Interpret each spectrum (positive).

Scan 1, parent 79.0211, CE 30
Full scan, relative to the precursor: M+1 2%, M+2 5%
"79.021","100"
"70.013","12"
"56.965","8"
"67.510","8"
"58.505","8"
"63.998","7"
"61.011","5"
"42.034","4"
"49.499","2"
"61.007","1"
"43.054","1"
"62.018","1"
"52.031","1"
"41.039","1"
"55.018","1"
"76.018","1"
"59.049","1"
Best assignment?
Ion formula probably C2H7OS+. This spectrum alone may not be enough to confirm it. Elutes at 1.8 min.

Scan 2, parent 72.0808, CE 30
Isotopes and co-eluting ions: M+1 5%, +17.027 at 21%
"72.081","100" C4H10N+ (precursor)
"55.054","12" C4H7+
"69.506","1"
"60.958","1"
"55.018","1"
"57.057","1"
Annotation?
Ion formula C4H10N+; adduct and structure open. Elutes at 1.8 min.

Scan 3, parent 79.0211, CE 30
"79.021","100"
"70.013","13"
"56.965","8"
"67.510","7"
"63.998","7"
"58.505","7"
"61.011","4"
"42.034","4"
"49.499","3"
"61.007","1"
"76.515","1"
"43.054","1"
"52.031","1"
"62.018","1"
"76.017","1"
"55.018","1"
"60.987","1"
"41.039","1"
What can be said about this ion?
Ion formula probably C2H7OS+. This spectrum alone may not be enough to confirm it. The spectrum may be mixed. Elutes at 1.9 min.

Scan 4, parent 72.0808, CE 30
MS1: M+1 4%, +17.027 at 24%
"72.081","100" C4H10N+ (precursor)
"55.054","11" C4H7+
"69.506","2"
"60.958","1"
"55.018","1"
Identity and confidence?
Ion formula C4H10N+; adduct and structure open. Elutes at 1.9 min.

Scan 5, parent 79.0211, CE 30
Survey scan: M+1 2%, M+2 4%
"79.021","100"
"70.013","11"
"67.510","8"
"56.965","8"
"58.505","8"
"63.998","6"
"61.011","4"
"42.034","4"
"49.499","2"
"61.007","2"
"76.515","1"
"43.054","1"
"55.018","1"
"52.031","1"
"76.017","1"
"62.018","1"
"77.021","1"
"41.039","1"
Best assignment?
Ion formula probably C2H7OS+. This spectrum alone may not be enough to confirm it. Elutes at 2.0 min.

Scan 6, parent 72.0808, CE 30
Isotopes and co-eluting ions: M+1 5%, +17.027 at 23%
"72.081","100" C4H10N+ (precursor)
"55.054","13" C4H7+
"69.506","1"
"60.501","1"
"55.018","1"
"60.958","1"
"42.034","1" C2H4N+
Which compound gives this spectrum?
Ion formula C4H10N+; adduct and structure open. Elutes at 2.0 min.

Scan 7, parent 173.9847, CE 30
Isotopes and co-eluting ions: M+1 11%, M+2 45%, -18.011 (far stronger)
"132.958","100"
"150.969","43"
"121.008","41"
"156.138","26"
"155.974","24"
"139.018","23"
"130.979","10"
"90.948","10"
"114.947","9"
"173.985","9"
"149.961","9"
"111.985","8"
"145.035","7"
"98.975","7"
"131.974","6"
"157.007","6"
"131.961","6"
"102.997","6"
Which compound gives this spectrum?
Reads as inorganic or metal-containing ion. Elutes at 2.1 min.

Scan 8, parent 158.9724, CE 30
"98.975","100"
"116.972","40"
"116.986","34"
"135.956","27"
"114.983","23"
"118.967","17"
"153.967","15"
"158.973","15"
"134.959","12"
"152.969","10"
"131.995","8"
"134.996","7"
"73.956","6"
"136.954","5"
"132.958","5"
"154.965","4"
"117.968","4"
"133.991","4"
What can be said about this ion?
Reads as inorganic or metal-containing ion. The spectrum may be mixed. Elutes at 2.1 min.

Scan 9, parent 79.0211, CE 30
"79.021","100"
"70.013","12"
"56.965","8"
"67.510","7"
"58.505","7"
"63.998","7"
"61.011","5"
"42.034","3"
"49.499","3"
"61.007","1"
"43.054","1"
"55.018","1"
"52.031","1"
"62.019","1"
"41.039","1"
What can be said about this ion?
Ion formula probably C2H7OS+. This spectrum alone may not be enough to confirm it. The spectrum may be mixed. Elutes at 2.1 min.

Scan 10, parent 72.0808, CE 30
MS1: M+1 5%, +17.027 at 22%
"72.081","100" C4H10N+ (precursor)
"55.054","13" C4H7+
"69.506","1"
"60.958","1"
"55.018","1"
"42.034","1" C2H4N+
"57.057","1"
Which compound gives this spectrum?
Ion formula C4H10N+; adduct and structure open. Elutes at 2.1 min.

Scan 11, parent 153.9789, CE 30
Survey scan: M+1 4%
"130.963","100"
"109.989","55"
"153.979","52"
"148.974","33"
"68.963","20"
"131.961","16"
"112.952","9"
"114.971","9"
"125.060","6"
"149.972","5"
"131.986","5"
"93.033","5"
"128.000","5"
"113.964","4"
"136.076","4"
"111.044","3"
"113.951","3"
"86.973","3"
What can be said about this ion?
Reads as inorganic or metal-containing ion. Elutes at 2.2 min.

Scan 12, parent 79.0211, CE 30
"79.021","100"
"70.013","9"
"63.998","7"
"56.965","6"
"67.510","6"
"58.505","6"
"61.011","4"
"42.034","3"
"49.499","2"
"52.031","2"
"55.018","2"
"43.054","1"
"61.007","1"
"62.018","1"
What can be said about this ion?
Ion formula C2H7OS+; adduct and structure open. A better scan would help confirm this. The spectrum may be mixed. Elutes at 2.2 min.

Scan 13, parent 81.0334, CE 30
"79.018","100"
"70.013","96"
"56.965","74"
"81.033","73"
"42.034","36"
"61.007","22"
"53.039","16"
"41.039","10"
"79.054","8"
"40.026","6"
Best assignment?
Ion C5H5O+, likely [M+H]+ of C5H4O; structure open. The spectrum may be mixed. Elutes at 2.2 min.

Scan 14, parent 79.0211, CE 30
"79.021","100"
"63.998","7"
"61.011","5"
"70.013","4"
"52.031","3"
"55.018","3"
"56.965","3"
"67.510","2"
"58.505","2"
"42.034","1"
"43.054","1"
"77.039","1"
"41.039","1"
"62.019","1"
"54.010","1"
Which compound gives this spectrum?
[M+H]+ of C2H6OS, probably Dimethyl sulfoxide, C[S+](C)[O-]. The spectrum may be mixed. Elutes at 2.4 min.

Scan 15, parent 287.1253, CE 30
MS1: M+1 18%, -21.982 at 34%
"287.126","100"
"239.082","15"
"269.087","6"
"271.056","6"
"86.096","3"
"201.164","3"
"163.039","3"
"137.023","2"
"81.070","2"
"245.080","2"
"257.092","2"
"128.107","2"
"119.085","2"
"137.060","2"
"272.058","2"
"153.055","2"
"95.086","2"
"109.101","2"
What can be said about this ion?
By mass alone: 153.055 C8H9O3+, 137.060 C8H9O2+, 128.107 C7H14NO+, 119.085 C9H11+, 109.101 C8H13+, 95.086 C7H11+, 86.096 C5H12N+, 81.070 C6H9+. Elutes at 3.4 min.

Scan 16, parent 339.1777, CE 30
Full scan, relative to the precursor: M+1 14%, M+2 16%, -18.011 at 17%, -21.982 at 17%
"339.177","100" C16H28NaO6+ (precursor)
"62.060","15"
"320.259","12"
"81.070","4" C6H9+
"321.258","4"
"95.085","4" C7H11+
"277.177","4" C15H26NaO3+
"322.202","3"
"214.144","3"
"267.120","3" C12H20NaO5+
"93.070","3" C7H9+
"97.101","2" C7H13+
"121.101","2" C9H13+
"67.054","2" C5H7+
"177.055","2" C10H9O3+
"107.086","2" C8H11+
"147.117","2" C11H15+
"109.101","2" C8H13+
Identity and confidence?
Ion formula C16H28NaO6+; adduct and structure open. This ion alone may not settle the call. Elutes at 3.6 min.

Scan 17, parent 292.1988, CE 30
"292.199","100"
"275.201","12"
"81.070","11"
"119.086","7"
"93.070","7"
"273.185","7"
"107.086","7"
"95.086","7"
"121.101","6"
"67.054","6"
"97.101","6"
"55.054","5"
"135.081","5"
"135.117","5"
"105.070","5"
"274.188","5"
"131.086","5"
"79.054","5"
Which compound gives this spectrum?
Ion formula probably C18H27O3+. What was isolated is the M+1 isotope of that ion. Elutes at 4.2 min.

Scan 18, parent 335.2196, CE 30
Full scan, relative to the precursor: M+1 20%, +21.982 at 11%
"335.219","100" C18H32NaO4+ (precursor)
"289.180","9"
"271.169","2"
"125.096","2" C8H13O+
"159.081","2" C11H11O+
"97.101","2" C7H13+
"57.033","2" C3H5O+
"233.154","2" C15H21O2+
"135.080","2" C9H11O+
"107.086","1" C8H11+
"67.054","1" C5H7+
"153.091","1" C9H13O2+
"290.182","1"
"217.144","1" C11H21O4+
"81.070","1" C6H9+
"275.201","1" C18H27O2+
"55.054","1" C4H7+
"79.054","1" C6H7+
Identity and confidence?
Ion formula probably C18H32NaO4+. This ion alone may not settle the call. Elutes at 4.3 min.

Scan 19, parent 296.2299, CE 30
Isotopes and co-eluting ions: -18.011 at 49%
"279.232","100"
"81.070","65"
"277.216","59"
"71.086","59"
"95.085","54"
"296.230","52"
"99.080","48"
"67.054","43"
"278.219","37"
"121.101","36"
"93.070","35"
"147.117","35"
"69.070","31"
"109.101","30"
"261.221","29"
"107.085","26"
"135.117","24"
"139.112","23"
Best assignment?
Ion formula C18H31O3+; adduct and structure open. What was isolated is the M+1 isotope of that ion. Elutes at 4.3 min.

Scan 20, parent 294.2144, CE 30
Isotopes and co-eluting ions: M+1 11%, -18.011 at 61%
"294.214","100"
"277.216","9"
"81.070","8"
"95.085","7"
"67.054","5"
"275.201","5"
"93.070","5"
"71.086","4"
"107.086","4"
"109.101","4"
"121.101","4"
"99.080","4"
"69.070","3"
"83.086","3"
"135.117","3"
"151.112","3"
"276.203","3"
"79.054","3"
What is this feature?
Ion formula C18H29O3+; adduct and structure open. What was isolated is the M+1 isotope of that ion. Elutes at 4.4 min.

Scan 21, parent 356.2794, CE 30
"338.342","100"
"88.076","81"
"275.200","74" C18H27O2+
"106.086","69"
"107.085","35" C8H11+
"293.212","32" C18H29O3+
"125.096","31" C8H13O+
"69.070","30" C5H9+
"105.070","29" C8H9+
"97.101","29" C7H13+
"83.086","24" C6H11+
"55.054","22" C4H7+
"81.070","22" C6H9+
"70.065","21"
"257.191","19"
"102.091","18"
"217.143","18" C11H21O4+
"133.101","16" C10H13+
Identity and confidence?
Ion formula probably C20H38NO4+. The spectrum may be mixed. Elutes at 4.4 min.

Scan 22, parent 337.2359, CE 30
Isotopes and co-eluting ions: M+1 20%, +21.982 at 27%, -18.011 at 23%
"337.235","100" C20H33O4+ (precursor)
"113.060","31" C6H9O2+
"62.060","21"
"291.196","18" C18H27O3+
"320.261","16"
"214.144","16"
"292.199","12"
"109.065","11" C7H9O+
"275.201","10" C18H27O2+
"135.080","10" C9H11O+
"81.070","10" C6H9+
"196.133","10"
"95.049","9" C6H7O+
"277.180","8" C17H25O3+
"137.060","8" C8H9O2+
"107.086","8" C8H11+
"57.034","8" C3H5O+
"95.086","7" C7H11+
Best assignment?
Ion formula C20H33O4+; adduct and structure open. A better scan would help confirm this. Elutes at 4.4 min.

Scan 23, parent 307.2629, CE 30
"81.070","100" C6H9+
"275.201","83"
"95.085","61" C7H11+
"290.211","55"
"67.054","46" C5H7+
"93.070","36" C7H9+
"69.070","35" C5H9+
"109.101","32" C8H13+
"108.081","31"
"219.175","31" C15H23O+
"107.086","30" C8H11+
"147.117","30" C11H15+
"123.117","29" C9H15+
"79.054","26" C6H7+
"121.101","26" C9H13+
"119.086","25" C9H11+
"105.070","24" C8H9+
"133.101","22" C10H13+
What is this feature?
Ion C20H35O2+, likely [M+H]+ of C20H34O2; structure open. The spectrum may be mixed. Elutes at 4.4 min.

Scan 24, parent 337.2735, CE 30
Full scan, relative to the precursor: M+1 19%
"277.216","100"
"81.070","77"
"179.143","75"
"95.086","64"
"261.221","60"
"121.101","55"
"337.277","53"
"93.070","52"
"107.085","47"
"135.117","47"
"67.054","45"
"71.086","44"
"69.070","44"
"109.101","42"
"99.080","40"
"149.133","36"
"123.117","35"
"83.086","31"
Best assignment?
By mass alone: 149.133 C11H17+, 135.117 C10H15+, 123.117 C9H15+, 121.101 C9H13+, 109.101 C8H13+, 107.085 C8H11+, 99.080 C6H11O+, 95.086 C7H11+, 93.070 C7H9+, 83.086 C6H11+, 81.070 C6H9+, 71.086 C5H11+, 69.070 C5H9+, 67.054 C5H7+. Elutes at 5.0 min.

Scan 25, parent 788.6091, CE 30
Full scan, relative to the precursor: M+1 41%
"89.060","100" C4H9O2+
"133.086","67" C6H13O3+
"788.610","29" C40H86NO13+ (precursor)
"177.112","21" C8H17O4+
"85.101","14" C6H13+
"771.581","14" C40H83O13+
"87.044","12" C4H7O2+
"117.091","11" C6H13O2+
"313.311","8" C20H41O2+
"97.101","6" C7H13+
"357.338","5"
"221.139","5" C10H21O5+
"83.086","4" C6H11+
"131.071","4" C6H11O3+
"772.584","4"
"265.164","3"
"111.117","3"
"102.128","3"
What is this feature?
[M+NH4]+ of C40H82O13; a weak lead is CCCCCCCCCCCCCCCCOCCOCCOCCOCCOCCOCCOCCOCCOCCOCCOCCOCCO or something close to it. Likely class: Organooxygen compounds. Elutes at 5.2 min.
Ranked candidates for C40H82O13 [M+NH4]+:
CCCCCCCCCCCCCCCCOCCOCCOCCOCCOCCOCCOCCOCCOCCOCCOCCOCCO 38%
CCCCCCCCC(CCCCCC)COCCOCCOCCOCCOCCOCCOCCOCCOCCOCCOCCOCCO 5%
CCCCCCCCCCCCC(CC)COCCOCCOCCOCCOCCOCCOCCOCCOCCOCCOCCOCCO 4%
none of these 53%

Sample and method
Source: Medicago sativa (alfalfa silage)
Acquired on: Thermo Orbitrap Exploris 120
Sample metadata: material: alfalfa silage; method: positive mode; treatment: no inoculation (water spray control); factor: No inoculation; chromatography: Reversed phase; Phenomenex Kinetex HILIC (50 x 2.1 mm, 2.6 μm); sample source: CK Silage
Dataset: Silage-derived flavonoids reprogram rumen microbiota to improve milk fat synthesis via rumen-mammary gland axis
